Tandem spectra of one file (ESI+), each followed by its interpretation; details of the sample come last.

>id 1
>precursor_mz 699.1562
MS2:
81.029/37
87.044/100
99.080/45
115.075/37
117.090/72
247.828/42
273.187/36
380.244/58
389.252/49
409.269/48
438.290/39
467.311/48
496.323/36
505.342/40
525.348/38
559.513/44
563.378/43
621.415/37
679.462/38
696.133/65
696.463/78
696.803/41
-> Small ions: 87.044 C4H7O2+. tR 10.5 min.

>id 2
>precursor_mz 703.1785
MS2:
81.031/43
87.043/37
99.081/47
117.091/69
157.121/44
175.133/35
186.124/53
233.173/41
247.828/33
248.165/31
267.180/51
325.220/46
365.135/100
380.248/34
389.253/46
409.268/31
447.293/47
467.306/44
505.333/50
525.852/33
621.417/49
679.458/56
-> Small ions: 99.081 C6H11O+, 87.043 C4H7O2+. tR 10.5 min.

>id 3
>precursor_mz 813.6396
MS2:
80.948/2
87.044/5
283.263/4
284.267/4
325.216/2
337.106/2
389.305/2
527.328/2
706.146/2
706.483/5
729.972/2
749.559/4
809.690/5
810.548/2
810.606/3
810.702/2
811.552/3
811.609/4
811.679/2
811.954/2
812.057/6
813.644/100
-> Small ions: 87.044 C4H7O2+. tR 10.6 min.

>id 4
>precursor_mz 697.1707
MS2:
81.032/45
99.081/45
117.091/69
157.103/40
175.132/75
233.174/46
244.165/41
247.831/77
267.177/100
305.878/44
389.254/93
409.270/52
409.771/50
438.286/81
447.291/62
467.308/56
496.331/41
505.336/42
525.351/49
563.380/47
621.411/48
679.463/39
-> Small ions: 117.091 C6H13O2+, 99.081 C6H11O+. tR 10.6 min.

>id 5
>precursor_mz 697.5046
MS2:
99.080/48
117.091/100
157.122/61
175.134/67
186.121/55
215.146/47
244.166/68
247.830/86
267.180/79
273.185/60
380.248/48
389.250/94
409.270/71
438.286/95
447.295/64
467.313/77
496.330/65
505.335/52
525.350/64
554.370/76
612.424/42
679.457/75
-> Small ions: 157.122 C9H17O2+, 117.091 C6H13O2+. tR 10.6 min.

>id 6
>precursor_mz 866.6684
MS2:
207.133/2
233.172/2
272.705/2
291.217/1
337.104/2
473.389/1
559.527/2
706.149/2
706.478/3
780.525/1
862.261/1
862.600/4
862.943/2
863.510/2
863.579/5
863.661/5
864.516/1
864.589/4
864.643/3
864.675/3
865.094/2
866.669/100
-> Ion formula probably C48H93NNaO10+. Another ion of the same compound would help confirm this. tR 10.6 min.

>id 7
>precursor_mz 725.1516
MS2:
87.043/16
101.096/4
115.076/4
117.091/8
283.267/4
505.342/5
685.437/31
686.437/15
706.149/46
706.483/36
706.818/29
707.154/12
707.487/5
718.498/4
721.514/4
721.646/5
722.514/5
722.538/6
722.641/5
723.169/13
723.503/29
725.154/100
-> Small ions: 117.091 C6H13O2+, 115.076 C6H11O2+, 87.043 C4H7O2+. tR 10.7 min.

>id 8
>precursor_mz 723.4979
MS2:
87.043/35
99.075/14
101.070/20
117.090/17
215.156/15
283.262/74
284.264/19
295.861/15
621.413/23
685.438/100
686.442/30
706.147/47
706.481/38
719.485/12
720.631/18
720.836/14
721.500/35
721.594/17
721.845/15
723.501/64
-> Small ions: 101.070 C4H9N2O+, 87.043 C4H7O2+. tR 10.7 min.

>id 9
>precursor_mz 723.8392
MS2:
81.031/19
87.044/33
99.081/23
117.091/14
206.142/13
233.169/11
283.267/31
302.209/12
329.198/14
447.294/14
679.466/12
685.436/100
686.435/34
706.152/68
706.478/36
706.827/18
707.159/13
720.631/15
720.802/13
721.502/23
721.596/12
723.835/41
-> Small ions: 99.081 C6H11O+, 87.044 C4H7O2+. tR 10.7 min.

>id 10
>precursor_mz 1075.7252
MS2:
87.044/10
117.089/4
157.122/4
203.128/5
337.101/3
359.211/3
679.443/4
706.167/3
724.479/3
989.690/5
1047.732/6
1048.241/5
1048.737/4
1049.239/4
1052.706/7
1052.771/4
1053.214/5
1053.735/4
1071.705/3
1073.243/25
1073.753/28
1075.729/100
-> Neutral losses: CO to 1047.732. Small ions: 87.044 C4H7O2+. tR 10.7 min.

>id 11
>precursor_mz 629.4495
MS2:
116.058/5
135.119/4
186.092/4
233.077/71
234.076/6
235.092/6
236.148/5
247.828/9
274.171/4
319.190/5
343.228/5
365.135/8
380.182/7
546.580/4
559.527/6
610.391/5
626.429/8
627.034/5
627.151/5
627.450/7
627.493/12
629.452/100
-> Ion formula probably C37H61N2O6+. This scan alone may not settle the call. tR 10.8 min.

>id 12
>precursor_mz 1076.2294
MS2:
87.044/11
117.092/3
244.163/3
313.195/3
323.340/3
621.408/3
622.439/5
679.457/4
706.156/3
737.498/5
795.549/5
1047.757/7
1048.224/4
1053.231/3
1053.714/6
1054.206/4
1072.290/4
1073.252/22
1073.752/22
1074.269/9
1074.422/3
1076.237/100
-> Small ions: 87.044 C4H7O2+. tR 10.8 min.

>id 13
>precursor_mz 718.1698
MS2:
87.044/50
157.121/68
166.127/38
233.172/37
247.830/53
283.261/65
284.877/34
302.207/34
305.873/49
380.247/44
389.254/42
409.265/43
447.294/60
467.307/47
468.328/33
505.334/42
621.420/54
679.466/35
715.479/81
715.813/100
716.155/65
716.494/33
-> Small ions: 87.044 C4H7O2+. tR 10.8 min.

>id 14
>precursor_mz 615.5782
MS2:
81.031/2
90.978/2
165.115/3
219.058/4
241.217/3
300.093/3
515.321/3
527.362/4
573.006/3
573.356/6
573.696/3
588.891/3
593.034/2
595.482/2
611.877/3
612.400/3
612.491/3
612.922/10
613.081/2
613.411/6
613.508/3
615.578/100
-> Ion formula probably C38H76N2NaO2+. Another ion of the same compound would help confirm this. tR 10.8 min.

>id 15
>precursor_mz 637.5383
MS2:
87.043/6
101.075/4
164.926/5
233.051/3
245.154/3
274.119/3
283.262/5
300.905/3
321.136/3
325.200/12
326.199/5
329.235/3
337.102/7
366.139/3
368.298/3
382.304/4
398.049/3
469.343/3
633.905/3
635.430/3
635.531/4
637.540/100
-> Reads as inorganic or metal-containing ion. This scan alone may not settle the call. tR 10.9 min.

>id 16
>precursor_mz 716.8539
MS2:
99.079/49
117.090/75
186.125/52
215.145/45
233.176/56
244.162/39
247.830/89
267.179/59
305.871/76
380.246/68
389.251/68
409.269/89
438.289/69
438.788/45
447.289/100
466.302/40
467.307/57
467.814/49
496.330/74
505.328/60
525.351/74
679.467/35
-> No confident match or formula. tR 10.9 min.

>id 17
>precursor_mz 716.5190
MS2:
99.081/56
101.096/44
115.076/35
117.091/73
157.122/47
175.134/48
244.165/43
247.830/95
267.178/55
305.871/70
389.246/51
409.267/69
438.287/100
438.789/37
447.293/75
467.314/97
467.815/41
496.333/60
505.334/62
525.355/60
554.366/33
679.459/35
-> Small ions: 117.091 C6H13O2+, 115.076 C6H11O2+, 99.081 C6H11O+. tR 10.9 min.

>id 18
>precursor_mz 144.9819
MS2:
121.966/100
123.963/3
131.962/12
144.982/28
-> Reads as inorganic or metal-containing ion. tR 11.0 min.

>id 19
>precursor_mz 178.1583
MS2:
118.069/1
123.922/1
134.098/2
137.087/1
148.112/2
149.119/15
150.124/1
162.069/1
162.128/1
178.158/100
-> C12H20N+; most likely C12H19N as [M+H]+. No structure assigned. This scan alone may not settle the call. tR 11.0 min.

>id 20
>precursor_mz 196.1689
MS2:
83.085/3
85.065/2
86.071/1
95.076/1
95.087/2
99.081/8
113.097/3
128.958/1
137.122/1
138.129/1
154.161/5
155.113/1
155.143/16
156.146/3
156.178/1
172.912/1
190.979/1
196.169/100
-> The ion is C12H22NO+. This scan alone may not settle the call. tR 11.1 min.

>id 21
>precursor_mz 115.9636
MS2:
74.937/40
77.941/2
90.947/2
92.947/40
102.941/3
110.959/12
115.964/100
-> Reads as inorganic or metal-containing ion. tR 11.1 min.

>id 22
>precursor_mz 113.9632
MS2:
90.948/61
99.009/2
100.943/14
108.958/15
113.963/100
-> Reads as inorganic or metal-containing ion. tR 11.1 min.

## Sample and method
Organism: Homo sapiens
Mass spectrometer: maXis
Material: feces
Project: Danone fermentation study
Tags: fecal, fermentation, fermented foods
Accession: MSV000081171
